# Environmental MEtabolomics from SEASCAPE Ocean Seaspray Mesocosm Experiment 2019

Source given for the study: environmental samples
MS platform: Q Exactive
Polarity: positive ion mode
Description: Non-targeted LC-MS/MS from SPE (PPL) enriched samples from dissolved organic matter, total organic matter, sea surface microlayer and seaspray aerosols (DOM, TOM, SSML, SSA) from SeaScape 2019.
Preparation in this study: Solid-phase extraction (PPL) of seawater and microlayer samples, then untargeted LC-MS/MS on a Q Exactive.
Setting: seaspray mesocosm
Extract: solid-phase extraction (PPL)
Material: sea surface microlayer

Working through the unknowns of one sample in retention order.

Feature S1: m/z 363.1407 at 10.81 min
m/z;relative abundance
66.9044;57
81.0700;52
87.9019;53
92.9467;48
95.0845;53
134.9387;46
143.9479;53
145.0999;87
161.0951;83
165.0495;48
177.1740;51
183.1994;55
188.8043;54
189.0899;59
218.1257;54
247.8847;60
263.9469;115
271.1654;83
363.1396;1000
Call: Best ion formula, uncertain: C17H24NaO7+. This scan alone may not settle the call.

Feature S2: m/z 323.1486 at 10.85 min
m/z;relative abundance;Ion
69.0696;100;C5H9+
133.0284;84;C8H5O2+
149.0232;1000;C8H5O3+
189.0546;130;C11H9O3+
193.0493;637;C10H9O4+
207.0651;145;C11H11O4+
217.0857;636;C13H13O3+
255.0862;299;C12H15O6+ (loss of C5H8)
261.1124;115;C15H17O4+ (loss of C2H6O2)
323.1467;270;precursor
Call: Likely formula C17H22O6 ([M+H]+, ion C17H23O6+). Class: Benzene and substituted derivatives.

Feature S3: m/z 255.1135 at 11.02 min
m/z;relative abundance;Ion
72.0441;162;C3H6NO+
88.0212;134;C3H6NS+
100.0753;1000;C5H10NO+
116.0526;753;C5H10NS+
255.1140;912;precursor
Call: [M+Na]+ of C10H20N2O2S; best candidate, uncertain: diethylcarbamothioyl N,N-diethylcarbamate, CCN(CC)C(=O)OC(=S)N(CC)CC.

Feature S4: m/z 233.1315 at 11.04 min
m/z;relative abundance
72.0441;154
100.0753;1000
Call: Tentative formulas, best first: C10H21N2O2S+, score 0.78. If right, neutral C10H20N2O2S, [M+H]+. If C10H21N2O2S+: fragment formulas: 100.0753 C5H10NO+, 72.0441 C3H6NO+.

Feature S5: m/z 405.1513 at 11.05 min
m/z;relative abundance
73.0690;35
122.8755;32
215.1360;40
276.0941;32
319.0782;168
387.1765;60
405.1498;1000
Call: Best ion formula, uncertain: C19H26NaO8+.

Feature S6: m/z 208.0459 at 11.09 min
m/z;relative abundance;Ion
88.0212;1000;C3H6NS+
122.0086;180;C3H8NS2+ (loss of C4H6O2)
149.0233;126;
149.0596;69;
150.0265;302;
150.9154;43;
190.0302;82;
193.1006;68;
203.0588;42;
Call: Likely formula C7H13NO2S2 ([M+H]+, ion C7H14NO2S2+).
Candidates for C7H13NO2S2 [M+H]+, with the chance of each: CC(CSC(=S)N(C)C)C(=O)O (in silico), p=0.11 | 4-(dimethylcarbamothioylsulfanyl)butanoic acid, CN(C)C(=S)SCCCC(=O)O, p=0.08 | something else, p=0.81

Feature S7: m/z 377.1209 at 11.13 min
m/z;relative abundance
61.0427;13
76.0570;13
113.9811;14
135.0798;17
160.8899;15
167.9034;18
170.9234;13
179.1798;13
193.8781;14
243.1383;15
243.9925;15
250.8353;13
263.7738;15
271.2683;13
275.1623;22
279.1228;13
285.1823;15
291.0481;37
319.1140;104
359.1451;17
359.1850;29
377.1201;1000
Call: The ion is C17H22NaO8+. This scan alone may not settle the call.

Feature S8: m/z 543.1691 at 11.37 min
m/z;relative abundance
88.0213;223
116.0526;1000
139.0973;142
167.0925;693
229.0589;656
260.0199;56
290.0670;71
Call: By mass alone: 167.0925 C7H11N4O+, 139.0973 C6H11N4+.

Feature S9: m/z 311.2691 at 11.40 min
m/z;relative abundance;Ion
100.1118;803;C6H14N+
166.1589;50;C11H20N+
212.1644;173;C12H22NO2+ (loss of C6H13N)
293.2586;1000;C18H33N2O+ (loss of H2O)
311.2691;833;precursor
Call: [M+H]+ of C18H34N2O2; best candidate, uncertain: 1,8-diazacycloicosane-9,20-dione, O=C1CCCCCCCCCCC(=O)NCCCCCCN1.
Candidates for C18H34N2O2 [M+H]+, with the chance of each: 1,8-diazacycloicosane-9,20-dione, O=C1CCCCCCCCCCC(=O)NCCCCCCN1, p=0.52 | something else, p=0.48

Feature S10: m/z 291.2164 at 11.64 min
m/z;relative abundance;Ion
57.0333;1000;C3H5O+
59.0489;455;C3H7O+
75.0435;47;C3H7O2+
79.0537;43;C6H7+
81.0696;206;C6H9+
97.0644;156;C6H9O+
99.0802;254;C6H11O+
115.0752;459;C6H11O2+
117.0912;88;C6H13O2+
157.1220;214;C9H17O2+
158.9779;49;
187.0093;63;
Call: Tentatively C=CCOCC(C)OCC(C)OCC(C)OCC(C)O or a related isomer (C15H30O5, [M+H]+).
Candidates for C15H30O5 [M+H]+, with the chance of each: C=CCOCC(C)OCC(C)OCC(C)OCC(C)O, p=0.40 | 2-[2-[2-(2-prop-2-enoxypropoxy)propoxy]propoxy]propan-1-ol, C=CCOC(C)COC(C)COC(C)COC(C)CO, p=0.18 | something else, p=0.42

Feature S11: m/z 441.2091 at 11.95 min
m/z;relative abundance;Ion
57.0556;21;
64.9722;21;
77.0023;18;
82.9024;19;
86.0346;17;
94.0413;19;C6H6O+•
104.0267;20;
115.0750;57;C6H11O2+
116.0785;31;
123.0413;36;C5H8NaO2+
136.1684;20;
137.0573;17;C6H10NaO2+
189.1105;25;
197.0783;111;C8H14NaO4+
211.0941;86;C9H16NaO4+
216.8388;19;
245.1374;49;C12H21O5+
253.1040;49;C11H18NaO5+
255.2568;23;
267.1200;111;C12H20NaO5+
281.0452;21;
369.1516;63;C16H26NaO8+ (loss of C4H8O)
401.0920;21;
413.1021;19;
441.2089;1000;precursor
Call: Best ion formula, uncertain: C20H34NaO9+.

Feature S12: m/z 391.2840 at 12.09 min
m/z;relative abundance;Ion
149.0231;1000;C8H5O3+
267.0404;56;
270.2422;164;
381.1038;50;
Call: Tentatively Diisooctyl phthalate, CC(C)CCCCCOC(=O)c1ccccc1C(=O)OCCCCCC(C)C or a related isomer (C24H38O4, [M+H]+). Class: Benzene and substituted derivatives.
Candidates for C24H38O4 [M+H]+, with the chance of each: Dioctyl Phthalate, CCCCCCCCOC(=O)c1ccccc1C(=O)OCCCCCCCC, p=0.06 | Di-n-2-propylpentylphthalate, CCCC(CCC)COC(=O)c1ccccc1C(=O)OCC(CCC)CCC, p=0.06 | Diisooctyl phthalate, CC(C)CCCCCOC(=O)c1ccccc1C(=O)OCCCCCC(C)C, p=0.06 | something else, p=0.82

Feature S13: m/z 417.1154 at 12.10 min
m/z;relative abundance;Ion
92.1274;39;
118.0461;37;
146.9191;41;
149.0232;195;C8H5O3+
167.0323;41;
171.0047;84;
213.8423;47;
235.0963;319;C13H15O4+
257.0783;386;C13H14NaO4+
343.7516;39;
369.1140;37;
403.0240;39;
417.1141;1000;precursor
Call: Likely formula C19H22O9 ([M+Na]+, ion C19H22NaO9+).

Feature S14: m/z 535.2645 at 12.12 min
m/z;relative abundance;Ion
57.0330;79;C3H5O+
59.0485;78;C3H7O+
69.0696;221;C5H9+
75.0433;95;C3H7O2+
81.0695;451;C6H9+
85.0642;77;C5H9O+
87.0793;59;C5H11O+
93.0543;200;C3H9O3+
99.0801;1000;C6H11O+
106.0643;62;C7H8N+
117.0907;355;C6H13O2+
132.0441;917;C8H6NO+
145.1210;57;C8H17O2+
150.0545;331;C8H8NO2+
157.1212;86;C9H17O2+
175.1309;75;
193.1430;225;C9H21O4+
225.0988;63;
269.0903;70;
325.1153;50;
401.1707;187;C21H25N2O6+
459.2086;68;
Call: Likely formula C27H38N2O9 ([M+H]+, ion C27H39N2O9+).

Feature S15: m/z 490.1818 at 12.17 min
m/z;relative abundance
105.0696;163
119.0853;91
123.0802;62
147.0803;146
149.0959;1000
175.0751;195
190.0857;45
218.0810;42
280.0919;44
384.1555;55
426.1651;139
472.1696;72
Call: Precursor loses CH2O2 + H2O to 426.1651. Tentative formulas, best first: C23H28N3O9+, score 0.78. If right, neutral C23H27N3O9, [M+H]+. If C23H28N3O9+: fragments: 472.1696 C23H26N3O8+, 426.1651 C22H24N3O6+, 280.0919 C12H14N3O5+, 218.0810 C12H12NO3+, 190.0857 C11H12NO2+, 175.0751 C11H11O2+, 149.0959 C10H13O+, 147.0803 C10H11O+, 123.0802 C8H11O+, 119.0853 C9H11+, 105.0696 C8H9+.
